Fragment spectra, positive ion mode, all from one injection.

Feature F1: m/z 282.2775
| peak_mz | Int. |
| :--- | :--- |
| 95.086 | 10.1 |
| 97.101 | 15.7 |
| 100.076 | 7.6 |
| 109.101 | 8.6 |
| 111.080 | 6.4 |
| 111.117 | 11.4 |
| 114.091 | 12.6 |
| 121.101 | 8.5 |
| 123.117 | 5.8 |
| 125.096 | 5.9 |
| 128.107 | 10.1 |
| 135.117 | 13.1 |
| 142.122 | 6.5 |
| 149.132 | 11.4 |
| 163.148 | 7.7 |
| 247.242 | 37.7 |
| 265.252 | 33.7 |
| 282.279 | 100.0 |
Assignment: A weak lead: FA 18:1 amide, C18H35NO, [M+H]+. Eluted at 0.0 min.
Fragment ions: 282.279: C18H36NO+ precursor | 265.252: C18H33O+ (loss of NH3) | 247.242: C18H31+ (loss of H2O + NH3) | 149.132: C11H17+ | 142.122: C8H16NO+ | 135.117: C10H15+ | 128.107: C7H14NO+ | 125.096: C8H13O+ | 123.117: C9H15+ | 121.101: C9H13+ | 114.091: C6H12NO+ | 111.117: C8H15+ | 111.080: C7H11O+ | 109.101: C8H13+ | 100.076: C5H10NO+ | 97.101: C7H13+ | 95.086: C7H11+

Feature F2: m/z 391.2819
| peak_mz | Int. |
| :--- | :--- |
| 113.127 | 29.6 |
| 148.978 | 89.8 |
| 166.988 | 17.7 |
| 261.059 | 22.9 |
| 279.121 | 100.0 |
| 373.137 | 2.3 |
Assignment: Tentative composition C24H39O4+. This scan alone may not settle the call. Some main peaks are unassigned, so the spectrum may be mixed. Eluted at 0.0 min.

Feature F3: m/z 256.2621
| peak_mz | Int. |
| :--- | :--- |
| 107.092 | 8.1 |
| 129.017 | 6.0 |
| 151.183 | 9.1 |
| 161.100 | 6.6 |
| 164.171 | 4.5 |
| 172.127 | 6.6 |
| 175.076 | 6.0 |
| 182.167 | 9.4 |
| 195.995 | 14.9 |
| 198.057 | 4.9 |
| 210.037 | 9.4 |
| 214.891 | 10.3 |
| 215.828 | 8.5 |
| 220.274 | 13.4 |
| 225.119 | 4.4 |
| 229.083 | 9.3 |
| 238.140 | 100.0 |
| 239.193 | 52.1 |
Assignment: Tentative composition C16H34NO+. This scan alone may not settle the call. Eluted at 0.1 min.

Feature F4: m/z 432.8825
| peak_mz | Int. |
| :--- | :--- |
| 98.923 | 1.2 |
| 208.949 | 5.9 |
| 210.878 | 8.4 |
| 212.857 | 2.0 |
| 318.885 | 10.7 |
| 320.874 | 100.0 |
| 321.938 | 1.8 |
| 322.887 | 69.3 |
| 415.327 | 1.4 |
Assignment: Reads as inorganic or metal-containing ion. This scan alone may not settle the call. Eluted at 0.1 min.

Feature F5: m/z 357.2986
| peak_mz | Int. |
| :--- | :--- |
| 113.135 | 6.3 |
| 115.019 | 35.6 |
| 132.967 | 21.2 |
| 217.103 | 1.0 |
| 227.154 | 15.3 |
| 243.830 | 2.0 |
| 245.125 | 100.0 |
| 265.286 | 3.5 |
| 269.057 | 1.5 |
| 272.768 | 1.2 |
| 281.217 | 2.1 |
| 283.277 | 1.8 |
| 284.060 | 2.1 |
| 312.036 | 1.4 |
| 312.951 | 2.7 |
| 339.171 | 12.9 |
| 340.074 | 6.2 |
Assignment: Tentative composition C21H41O4+. This scan alone may not settle the call. Some main peaks are unassigned, so the spectrum may be mixed. Eluted at 0.2 min.

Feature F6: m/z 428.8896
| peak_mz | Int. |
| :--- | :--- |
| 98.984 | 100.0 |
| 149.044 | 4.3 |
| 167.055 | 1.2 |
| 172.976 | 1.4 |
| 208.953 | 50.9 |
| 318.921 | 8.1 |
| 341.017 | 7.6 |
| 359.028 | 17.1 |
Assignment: [M+H]+ of C9H15Cl6O4P; probably Tris(1,3-dichloro-2-propyl) phosphate, O=P(OC(CCl)CCl)(OC(CCl)CCl)OC(CCl)CCl or a near isomer. Eluted at 0.2 min.
Fragment ions: 208.953: C3H8Cl2O4P+
Structure candidates for C9H15Cl6O4P [M+H]+, most likely first: Tris(1,3-dichloro-2-propyl) phosphate, O=P(OC(CCl)CCl)(OC(CCl)CCl)OC(CCl)CCl 0.40 | other 0.60

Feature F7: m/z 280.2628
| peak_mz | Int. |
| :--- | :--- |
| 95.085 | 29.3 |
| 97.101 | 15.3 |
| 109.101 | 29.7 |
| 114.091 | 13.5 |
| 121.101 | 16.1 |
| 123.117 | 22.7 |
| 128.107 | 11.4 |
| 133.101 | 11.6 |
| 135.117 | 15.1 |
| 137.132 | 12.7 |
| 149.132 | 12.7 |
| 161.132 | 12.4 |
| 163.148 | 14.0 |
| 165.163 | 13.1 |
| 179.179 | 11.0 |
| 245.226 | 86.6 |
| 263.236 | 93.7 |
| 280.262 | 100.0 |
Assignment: Ion C18H34NO+, likely [M+H]+ of C18H33NO; structure open. Likely class: Fatty Acyls. Eluted at 0.2 min.
Fragment ions: 280.262: C18H34NO+ precursor | 263.236: C18H31O+ (loss of NH3) | 245.226: C18H29+ (loss of H2O + NH3) | 179.179: C13H23+ | 165.163: C12H21+ | 163.148: C12H19+ | 149.132: C11H17+ | 137.132: C10H17+ | 135.117: C10H15+ | 133.101: C10H13+ | 128.107: C7H14NO+ | 123.117: C9H15+ | 121.101: C9H13+ | 114.091: C6H12NO+ | 109.101: C8H13+ | 97.101: C7H13+ | 95.085: C7H11+

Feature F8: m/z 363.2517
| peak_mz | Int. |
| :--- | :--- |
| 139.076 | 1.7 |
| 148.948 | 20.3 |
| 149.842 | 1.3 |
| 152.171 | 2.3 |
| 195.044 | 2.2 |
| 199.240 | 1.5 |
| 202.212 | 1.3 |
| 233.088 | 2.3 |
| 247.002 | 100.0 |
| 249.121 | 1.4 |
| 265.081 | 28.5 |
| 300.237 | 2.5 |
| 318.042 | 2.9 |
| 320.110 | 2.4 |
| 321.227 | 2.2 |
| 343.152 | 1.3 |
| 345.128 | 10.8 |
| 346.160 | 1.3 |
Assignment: Tentative composition C22H35O4+. This scan alone may not settle the call. Some main peaks are unassigned, so the spectrum may be mixed. Eluted at 0.3 min.

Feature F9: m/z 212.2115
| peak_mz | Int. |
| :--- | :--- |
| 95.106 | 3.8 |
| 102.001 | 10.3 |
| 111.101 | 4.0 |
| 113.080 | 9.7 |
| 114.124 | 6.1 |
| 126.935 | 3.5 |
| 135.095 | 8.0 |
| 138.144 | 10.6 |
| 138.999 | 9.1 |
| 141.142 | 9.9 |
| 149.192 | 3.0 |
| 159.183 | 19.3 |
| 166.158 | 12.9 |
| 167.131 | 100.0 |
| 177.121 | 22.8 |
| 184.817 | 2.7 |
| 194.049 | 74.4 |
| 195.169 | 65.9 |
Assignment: Composition C12H26N3+; not identified further. This scan alone may not settle the call. Some main peaks are unassigned, so the spectrum may be mixed. Eluted at 0.4 min.

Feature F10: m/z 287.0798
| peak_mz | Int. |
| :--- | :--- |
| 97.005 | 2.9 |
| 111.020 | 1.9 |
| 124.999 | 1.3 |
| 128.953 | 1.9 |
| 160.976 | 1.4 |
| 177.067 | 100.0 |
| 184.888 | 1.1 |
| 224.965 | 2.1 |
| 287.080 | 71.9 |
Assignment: Tentative composition C9H21O6P2+. Eluted at 0.4 min.
Fragment ions: 287.080: C9H21O6P2+ precursor | 177.067: C7H14O3P+
Structure candidates for C9H20O6P2 [M+H]+, most likely first: CCC1(COP(C)(=O)OC)COP(C)(=O)OC1 0.29 | other 0.71

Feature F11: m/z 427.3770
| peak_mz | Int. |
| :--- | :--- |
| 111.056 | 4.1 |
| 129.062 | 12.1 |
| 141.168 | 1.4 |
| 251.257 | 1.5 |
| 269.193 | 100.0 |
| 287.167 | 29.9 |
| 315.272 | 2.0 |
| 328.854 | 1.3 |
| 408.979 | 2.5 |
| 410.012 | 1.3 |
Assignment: Composition C26H51O4+; not identified further. This scan alone may not settle the call. Some main peaks are unassigned, so the spectrum may be mixed. Eluted at 0.5 min.

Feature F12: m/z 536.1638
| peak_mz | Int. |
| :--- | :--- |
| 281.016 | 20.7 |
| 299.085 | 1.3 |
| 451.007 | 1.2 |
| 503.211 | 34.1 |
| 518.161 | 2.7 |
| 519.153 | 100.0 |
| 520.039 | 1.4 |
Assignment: Reads as siloxane background ion. This scan alone may not settle the call. Eluted at 0.5 min.

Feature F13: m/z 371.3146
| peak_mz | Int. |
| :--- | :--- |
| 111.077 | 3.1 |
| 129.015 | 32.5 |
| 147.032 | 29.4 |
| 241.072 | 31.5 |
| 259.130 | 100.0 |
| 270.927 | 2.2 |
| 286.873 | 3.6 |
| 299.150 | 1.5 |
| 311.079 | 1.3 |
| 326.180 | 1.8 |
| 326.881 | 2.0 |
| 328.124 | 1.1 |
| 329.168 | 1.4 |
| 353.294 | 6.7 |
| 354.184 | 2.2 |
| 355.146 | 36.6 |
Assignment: Composition C22H43O4+; not identified further. This scan alone may not settle the call. Some main peaks are unassigned, so the spectrum may be mixed. Eluted at 0.6 min.

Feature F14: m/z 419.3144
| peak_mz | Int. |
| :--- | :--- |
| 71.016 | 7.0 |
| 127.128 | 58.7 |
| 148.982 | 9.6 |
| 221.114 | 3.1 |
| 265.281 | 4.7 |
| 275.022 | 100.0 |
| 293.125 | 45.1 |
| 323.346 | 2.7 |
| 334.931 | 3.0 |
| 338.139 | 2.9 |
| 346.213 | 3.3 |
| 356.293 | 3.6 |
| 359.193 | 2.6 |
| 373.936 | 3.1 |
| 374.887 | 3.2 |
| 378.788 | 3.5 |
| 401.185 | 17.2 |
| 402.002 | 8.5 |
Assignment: Tentative composition C26H43O4+. This scan alone may not settle the call. Some main peaks are unassigned, so the spectrum may be mixed. Eluted at 0.6 min.

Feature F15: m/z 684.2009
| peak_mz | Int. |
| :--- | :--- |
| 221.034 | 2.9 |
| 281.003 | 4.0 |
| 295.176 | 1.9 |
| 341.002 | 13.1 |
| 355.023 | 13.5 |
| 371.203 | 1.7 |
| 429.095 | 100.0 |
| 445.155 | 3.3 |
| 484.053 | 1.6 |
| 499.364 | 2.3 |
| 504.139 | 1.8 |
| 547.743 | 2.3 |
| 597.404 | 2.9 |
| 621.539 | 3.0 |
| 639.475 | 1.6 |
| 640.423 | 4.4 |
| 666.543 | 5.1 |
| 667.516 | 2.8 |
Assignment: Reads as siloxane background ion. This scan alone may not settle the call. Eluted at 0.7 min.

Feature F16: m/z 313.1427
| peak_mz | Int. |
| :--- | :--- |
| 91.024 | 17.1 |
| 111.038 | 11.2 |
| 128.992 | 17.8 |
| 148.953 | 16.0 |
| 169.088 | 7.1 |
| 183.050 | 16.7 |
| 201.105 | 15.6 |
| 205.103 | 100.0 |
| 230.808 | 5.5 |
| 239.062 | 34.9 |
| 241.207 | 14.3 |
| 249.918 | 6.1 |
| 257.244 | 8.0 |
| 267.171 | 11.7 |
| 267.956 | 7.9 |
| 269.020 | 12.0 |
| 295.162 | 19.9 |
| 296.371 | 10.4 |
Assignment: Tentative composition C19H21O4+. This scan alone may not settle the call. Eluted at 0.7 min.

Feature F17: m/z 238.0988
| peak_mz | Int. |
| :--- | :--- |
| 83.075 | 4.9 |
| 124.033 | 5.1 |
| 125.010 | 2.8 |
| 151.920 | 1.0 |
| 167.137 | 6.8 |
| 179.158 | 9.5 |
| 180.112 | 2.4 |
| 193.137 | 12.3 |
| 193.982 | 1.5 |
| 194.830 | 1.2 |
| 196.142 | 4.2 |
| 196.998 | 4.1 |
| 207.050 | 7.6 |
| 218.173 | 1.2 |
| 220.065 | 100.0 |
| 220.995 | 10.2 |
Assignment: Composition C13H17ClNO+; not identified further. This scan alone may not settle the call. Eluted at 0.8 min.
Fragment ions: 220.065: C13H13ClO+•

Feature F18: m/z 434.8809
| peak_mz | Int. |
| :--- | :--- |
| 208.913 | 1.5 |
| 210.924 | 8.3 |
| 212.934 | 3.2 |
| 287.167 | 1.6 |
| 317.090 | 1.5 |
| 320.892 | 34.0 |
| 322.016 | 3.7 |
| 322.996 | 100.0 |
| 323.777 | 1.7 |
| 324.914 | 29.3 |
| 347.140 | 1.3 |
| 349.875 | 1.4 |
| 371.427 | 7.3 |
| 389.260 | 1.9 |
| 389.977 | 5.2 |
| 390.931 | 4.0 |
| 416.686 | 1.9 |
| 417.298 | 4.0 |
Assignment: Reads as inorganic or metal-containing ion. This scan alone may not settle the call. Eluted at 0.9 min.

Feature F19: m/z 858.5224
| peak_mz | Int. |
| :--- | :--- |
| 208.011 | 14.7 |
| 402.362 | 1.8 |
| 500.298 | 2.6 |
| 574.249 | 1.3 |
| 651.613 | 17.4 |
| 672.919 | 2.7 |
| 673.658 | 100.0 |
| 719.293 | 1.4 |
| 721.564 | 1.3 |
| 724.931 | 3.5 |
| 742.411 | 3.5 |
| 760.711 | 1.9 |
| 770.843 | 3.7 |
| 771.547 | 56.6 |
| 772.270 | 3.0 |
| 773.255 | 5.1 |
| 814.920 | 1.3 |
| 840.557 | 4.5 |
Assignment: Composition C46H78NNaO10P+; not identified further. This scan alone may not settle the call. Some main peaks are unassigned, so the spectrum may be mixed. Eluted at 1.0 min.

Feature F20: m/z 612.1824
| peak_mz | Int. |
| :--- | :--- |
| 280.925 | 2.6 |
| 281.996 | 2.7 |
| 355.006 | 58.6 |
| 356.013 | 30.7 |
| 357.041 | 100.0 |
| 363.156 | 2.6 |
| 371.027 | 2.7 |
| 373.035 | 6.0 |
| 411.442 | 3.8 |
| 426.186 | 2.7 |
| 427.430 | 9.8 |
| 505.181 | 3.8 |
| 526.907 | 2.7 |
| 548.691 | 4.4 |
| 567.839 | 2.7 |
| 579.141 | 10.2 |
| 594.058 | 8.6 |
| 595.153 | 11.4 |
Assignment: Reads as siloxane background ion. This scan alone may not settle the call. Eluted at 1.0 min.

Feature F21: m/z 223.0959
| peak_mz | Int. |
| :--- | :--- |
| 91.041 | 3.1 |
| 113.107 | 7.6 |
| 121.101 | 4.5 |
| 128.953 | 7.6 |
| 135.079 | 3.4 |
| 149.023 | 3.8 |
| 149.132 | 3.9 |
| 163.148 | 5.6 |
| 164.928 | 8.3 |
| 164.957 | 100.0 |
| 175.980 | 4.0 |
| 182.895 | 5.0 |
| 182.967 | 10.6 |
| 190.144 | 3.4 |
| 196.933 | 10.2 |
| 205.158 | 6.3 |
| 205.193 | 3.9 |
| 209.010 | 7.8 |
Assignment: Tentative composition C12H15O4+. The call may need more than this one scan. Eluted at 1.0 min.

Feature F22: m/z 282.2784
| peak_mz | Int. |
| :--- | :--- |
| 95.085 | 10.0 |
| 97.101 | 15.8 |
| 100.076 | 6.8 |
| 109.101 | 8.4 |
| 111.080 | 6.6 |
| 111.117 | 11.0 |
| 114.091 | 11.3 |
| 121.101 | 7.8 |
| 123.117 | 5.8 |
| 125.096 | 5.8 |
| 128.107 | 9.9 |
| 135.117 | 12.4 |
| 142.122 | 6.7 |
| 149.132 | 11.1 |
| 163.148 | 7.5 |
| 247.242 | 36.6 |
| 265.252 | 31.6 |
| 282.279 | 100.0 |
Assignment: A weak lead: FA 18:1 amide, C18H35NO, [M+H]+. Eluted at 1.1 min.
Fragment ions: 282.279: C18H36NO+ precursor | 265.252: C18H33O+ (loss of NH3) | 247.242: C18H31+ (loss of H2O + NH3) | 149.132: C11H17+ | 142.122: C8H16NO+ | 135.117: C10H15+ | 128.107: C7H14NO+ | 125.096: C8H13O+ | 123.117: C9H15+ | 121.101: C9H13+ | 114.091: C6H12NO+ | 111.117: C8H15+ | 111.080: C7H11O+ | 109.101: C8H13+ | 100.076: C5H10NO+ | 97.101: C7H13+ | 95.085: C7H11+

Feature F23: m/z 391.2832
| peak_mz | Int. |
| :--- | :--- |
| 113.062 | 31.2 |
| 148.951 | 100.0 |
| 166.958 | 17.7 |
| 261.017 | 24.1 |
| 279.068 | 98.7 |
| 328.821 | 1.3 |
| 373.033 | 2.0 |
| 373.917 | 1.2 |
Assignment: Tentative composition C24H39O4+. This scan alone may not settle the call. Some main peaks are unassigned, so the spectrum may be mixed. Eluted at 1.1 min.

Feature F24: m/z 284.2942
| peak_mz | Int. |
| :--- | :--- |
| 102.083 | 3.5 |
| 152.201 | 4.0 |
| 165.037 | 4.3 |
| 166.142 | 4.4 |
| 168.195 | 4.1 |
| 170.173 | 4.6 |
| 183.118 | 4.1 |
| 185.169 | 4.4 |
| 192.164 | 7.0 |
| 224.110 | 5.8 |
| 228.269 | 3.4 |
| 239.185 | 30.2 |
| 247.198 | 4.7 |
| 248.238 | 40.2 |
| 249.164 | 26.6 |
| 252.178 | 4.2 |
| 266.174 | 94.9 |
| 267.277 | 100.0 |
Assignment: Tentative composition C18H38NO+. Eluted at 1.1 min.

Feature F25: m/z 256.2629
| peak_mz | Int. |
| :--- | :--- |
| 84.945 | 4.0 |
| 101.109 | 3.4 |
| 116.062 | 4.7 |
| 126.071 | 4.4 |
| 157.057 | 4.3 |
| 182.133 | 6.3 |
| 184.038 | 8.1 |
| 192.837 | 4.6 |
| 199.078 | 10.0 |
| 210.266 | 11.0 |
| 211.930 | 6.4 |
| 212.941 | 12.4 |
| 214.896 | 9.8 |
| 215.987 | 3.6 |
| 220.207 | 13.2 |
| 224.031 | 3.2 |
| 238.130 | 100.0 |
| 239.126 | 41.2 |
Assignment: Tentative composition C16H34NO+. This scan alone may not settle the call. Eluted at 1.2 min.

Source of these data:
Sample origin: Mus musculus
Instrument: LTQ Orbitrap Velos
Treatment: West Nile virus E218A mutant
Time: 6 days
Extract: MPLEx chloroform/methanol, lipid phase
Strain: C57BL/6J
Material: brain cortex
Method: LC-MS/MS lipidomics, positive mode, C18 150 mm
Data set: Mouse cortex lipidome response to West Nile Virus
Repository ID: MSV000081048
